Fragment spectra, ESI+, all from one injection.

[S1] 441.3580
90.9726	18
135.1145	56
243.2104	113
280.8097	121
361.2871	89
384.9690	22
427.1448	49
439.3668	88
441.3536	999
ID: The ion is C24H50NaO5+. This ion alone may not settle the call. Elutes at 482 s.

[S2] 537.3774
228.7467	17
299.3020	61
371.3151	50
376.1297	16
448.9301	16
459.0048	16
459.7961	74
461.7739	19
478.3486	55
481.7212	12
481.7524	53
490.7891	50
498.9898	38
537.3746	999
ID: The ion is C29H54NaO7+. This ion alone may not settle the call. Elutes at 494 s.

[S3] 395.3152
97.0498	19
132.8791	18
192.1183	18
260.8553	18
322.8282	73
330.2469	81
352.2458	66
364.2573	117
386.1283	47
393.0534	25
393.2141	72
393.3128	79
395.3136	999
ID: Ion formula probably C24H43O4+. A better scan would help confirm this. Elutes at 491 s.

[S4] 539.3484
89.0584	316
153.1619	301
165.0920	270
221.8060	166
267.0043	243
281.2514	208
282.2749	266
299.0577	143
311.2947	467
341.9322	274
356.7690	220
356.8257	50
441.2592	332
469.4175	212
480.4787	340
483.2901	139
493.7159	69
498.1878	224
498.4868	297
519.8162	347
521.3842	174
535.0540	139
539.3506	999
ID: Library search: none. Formula: undetermined. Precursor loses C4H8 to 483.2901. Elutes at 478 s.

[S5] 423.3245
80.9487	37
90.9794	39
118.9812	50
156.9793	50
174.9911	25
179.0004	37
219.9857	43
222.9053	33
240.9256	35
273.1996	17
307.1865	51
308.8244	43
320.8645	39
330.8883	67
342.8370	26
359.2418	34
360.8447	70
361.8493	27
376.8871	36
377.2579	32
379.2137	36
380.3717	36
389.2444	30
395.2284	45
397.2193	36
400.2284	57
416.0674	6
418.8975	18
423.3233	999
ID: Ion formula probably C27H44NaO2+. This ion alone may not settle the call. Elutes at 490 s.

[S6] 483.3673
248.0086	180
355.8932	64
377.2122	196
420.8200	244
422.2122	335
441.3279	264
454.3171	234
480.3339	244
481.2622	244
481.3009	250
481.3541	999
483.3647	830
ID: Ion formula probably C26H52NaO6+. This ion alone may not settle the call. Elutes at 495 s.

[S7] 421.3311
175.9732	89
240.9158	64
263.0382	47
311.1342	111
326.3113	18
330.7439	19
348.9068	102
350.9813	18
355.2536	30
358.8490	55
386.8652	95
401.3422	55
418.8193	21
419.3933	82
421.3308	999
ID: Ion formula probably C24H46NaO4+. This ion alone may not settle the call. Elutes at 496 s.

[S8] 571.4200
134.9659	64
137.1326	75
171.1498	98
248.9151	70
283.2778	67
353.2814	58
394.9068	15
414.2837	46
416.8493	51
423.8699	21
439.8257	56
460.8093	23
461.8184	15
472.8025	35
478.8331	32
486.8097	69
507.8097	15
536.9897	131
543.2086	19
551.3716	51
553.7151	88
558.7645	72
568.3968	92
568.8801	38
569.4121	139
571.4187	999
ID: Ion formula probably C30H60NaO8+. This ion alone may not settle the call. Elutes at 487 s.

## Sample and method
Organism: Homo sapiens
Mass spectrometer: maXis
Study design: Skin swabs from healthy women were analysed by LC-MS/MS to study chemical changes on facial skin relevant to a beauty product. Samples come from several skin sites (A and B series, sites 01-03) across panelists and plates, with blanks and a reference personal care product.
Extract: ethanol-water 1:1
Clinical group: healthy
Material: facial skin swab
Method: C18 reverse phase, ESI positive, maXis
Dataset: Shiseido skin samples
Tags: skin, beauty products
MassIVE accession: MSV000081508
